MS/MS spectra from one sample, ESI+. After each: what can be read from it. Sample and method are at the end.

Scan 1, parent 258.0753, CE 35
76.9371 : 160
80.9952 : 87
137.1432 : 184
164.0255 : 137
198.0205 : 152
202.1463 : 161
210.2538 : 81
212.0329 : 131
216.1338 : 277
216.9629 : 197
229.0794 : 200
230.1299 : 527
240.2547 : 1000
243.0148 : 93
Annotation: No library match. Formula: undetermined. Neutral losses: C2H6O to 212.0329. Retention 71.8 min.

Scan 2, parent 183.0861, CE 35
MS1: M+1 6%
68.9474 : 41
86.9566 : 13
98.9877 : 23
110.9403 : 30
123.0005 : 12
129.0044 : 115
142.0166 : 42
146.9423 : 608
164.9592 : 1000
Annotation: Ion formula probably C6H15O6+. Some main peaks are unassigned, so the spectrum may be mixed. Retention 72.4 min.

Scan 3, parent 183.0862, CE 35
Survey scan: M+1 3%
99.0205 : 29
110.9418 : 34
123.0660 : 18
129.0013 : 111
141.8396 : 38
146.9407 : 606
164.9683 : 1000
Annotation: Ion formula probably C6H15O6+. Some main peaks are unassigned, so the spectrum may be mixed. Retention 72.9 min.

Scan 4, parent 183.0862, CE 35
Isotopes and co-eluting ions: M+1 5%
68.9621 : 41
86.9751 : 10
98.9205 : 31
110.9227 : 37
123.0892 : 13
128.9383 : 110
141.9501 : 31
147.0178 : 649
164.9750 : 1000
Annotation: Ion formula probably C6H15O6+. Some main peaks are unassigned, so the spectrum may be mixed. Retention 73.0 min.

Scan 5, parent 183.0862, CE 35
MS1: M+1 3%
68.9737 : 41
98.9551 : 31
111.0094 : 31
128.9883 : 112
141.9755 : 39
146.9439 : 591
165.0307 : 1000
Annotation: Ion formula probably C6H15O6+. Some main peaks are unassigned, so the spectrum may be mixed. Retention 73.9 min.

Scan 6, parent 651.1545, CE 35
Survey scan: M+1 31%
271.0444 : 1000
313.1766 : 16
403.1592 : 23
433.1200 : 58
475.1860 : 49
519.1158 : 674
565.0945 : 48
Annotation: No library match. Tentative formulas, best first: C23H32N4O16P+ (100% of fragment height). Retention 74.0 min.

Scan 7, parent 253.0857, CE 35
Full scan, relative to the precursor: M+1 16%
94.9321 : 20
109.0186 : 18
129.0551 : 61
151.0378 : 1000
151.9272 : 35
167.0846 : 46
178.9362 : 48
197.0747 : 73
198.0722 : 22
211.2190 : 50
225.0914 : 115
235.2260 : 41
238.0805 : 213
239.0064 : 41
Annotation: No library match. Formula: undetermined. Neutral losses: CO to 225.0914. Retention 74.6 min.

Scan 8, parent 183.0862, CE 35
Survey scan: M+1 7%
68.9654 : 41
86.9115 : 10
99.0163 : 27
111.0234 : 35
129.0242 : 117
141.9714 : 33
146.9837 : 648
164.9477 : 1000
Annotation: Ion formula probably C6H15O6+. This scan alone may not settle the call. Some main peaks are unassigned, so the spectrum may be mixed. Retention 74.8 min.

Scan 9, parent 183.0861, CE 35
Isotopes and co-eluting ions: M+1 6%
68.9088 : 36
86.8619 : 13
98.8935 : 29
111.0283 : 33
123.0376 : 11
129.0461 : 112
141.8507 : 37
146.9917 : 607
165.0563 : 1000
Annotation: Ion formula probably C6H15O6+. Some main peaks are unassigned, so the spectrum may be mixed. Retention 74.8 min.

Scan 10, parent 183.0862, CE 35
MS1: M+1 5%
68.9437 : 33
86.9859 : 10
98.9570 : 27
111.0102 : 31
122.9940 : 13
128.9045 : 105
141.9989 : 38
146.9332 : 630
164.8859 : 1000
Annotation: Ion formula probably C6H15O6+. This scan alone may not settle the call. Some main peaks are unassigned, so the spectrum may be mixed. Retention 75.4 min.

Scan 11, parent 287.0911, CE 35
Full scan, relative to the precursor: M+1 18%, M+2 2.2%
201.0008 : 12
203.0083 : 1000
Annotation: Ion formula probably C16H15O5+. This scan alone may not settle the call. Some main peaks are unassigned, so the spectrum may be mixed. Retention 75.5 min.

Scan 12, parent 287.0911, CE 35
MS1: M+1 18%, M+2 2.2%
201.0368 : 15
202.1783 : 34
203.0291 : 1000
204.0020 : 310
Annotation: Ion formula probably C16H15O5+. This scan alone may not settle the call. Some main peaks are unassigned, so the spectrum may be mixed. Retention 75.5 min.

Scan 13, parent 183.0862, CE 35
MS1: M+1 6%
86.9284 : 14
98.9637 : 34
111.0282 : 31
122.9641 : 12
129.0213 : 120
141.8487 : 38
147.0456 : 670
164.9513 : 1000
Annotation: Ion formula probably C6H15O6+. Some main peaks are unassigned, so the spectrum may be mixed. Retention 75.5 min.

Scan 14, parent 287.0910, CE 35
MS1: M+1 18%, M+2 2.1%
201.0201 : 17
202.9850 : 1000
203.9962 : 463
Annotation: Ion formula probably C16H15O5+. This scan alone may not settle the call. Some main peaks are unassigned, so the spectrum may be mixed. Retention 75.5 min.

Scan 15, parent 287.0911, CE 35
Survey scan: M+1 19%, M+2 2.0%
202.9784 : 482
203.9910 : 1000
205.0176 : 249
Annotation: Ion formula probably C16H15O5+. This scan alone may not settle the call. Some main peaks are unassigned, so the spectrum may be mixed. Retention 75.6 min.

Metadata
Listed for the study as a whole: Petroselinum crispum, blank sample
Mass spectrometer: LTQ-FT (Thermo Fisher Scientific)
Run details: tissue: shoot; organism: Petroselinum crispum; treatment: greenhouse grown
Dataset: LC-MS analysis of parsley
